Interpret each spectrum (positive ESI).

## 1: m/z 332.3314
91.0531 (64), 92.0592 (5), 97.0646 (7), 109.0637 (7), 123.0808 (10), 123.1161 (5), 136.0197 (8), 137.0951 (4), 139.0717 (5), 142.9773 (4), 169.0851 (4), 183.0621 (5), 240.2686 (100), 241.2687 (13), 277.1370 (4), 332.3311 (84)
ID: Formula candidates: C23H42N+ (41% of fragment height). Under C23H42N+: main product ions: 240.2686 C16H34N+, 123.1161 C9H15+, 91.0531 C7H7+. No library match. It comes off at 304 s.

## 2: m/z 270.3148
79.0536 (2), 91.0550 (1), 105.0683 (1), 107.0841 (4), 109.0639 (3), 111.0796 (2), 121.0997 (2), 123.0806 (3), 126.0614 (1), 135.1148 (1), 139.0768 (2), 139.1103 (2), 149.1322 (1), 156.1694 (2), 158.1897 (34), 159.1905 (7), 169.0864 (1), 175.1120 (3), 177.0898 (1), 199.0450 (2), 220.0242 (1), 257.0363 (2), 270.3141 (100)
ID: Ion formula probably C18H40N+. This scan alone may not settle the call. It comes off at 276 s.
Fragment ions: m/z 158.1897 C10H24N+ (loss of C8H16) | m/z 270.3141 precursor

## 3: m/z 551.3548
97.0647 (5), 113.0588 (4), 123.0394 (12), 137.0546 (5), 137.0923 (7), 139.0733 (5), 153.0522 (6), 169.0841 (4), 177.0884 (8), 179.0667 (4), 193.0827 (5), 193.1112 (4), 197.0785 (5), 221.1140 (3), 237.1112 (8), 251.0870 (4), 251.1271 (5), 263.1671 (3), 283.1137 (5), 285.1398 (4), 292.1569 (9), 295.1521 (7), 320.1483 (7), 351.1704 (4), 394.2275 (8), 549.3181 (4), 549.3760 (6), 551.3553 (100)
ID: Formula: undetermined. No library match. It comes off at 329 s.

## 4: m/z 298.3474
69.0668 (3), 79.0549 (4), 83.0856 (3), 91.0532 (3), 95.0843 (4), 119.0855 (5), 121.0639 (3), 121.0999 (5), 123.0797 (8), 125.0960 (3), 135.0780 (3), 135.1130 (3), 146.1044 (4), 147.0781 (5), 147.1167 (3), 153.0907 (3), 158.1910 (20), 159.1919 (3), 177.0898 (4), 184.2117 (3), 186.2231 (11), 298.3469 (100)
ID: Ion formula probably C20H44N+. It comes off at 297 s.

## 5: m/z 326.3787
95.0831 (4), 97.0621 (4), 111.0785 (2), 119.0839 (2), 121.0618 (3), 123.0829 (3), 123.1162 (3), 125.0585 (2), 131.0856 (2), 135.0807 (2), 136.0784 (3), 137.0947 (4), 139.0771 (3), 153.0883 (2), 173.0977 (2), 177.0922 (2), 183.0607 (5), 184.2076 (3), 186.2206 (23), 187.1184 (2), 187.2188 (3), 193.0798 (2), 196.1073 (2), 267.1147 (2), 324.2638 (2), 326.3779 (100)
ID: [M]+ of C22H48N; a weak lead is Didecyl-dimethylammonium, CCCCCCCCCC[N+](C)(C)CCCCCCCCCC or something close to it. It comes off at 315 s.

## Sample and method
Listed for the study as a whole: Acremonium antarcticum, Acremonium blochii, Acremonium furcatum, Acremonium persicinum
Acquired on: impact HD
Preparation in this study: Fungi grown on Cheerios-based medium, extracted, analysed by LC-MS/MS on a Bruker impact HD QTOF.
Study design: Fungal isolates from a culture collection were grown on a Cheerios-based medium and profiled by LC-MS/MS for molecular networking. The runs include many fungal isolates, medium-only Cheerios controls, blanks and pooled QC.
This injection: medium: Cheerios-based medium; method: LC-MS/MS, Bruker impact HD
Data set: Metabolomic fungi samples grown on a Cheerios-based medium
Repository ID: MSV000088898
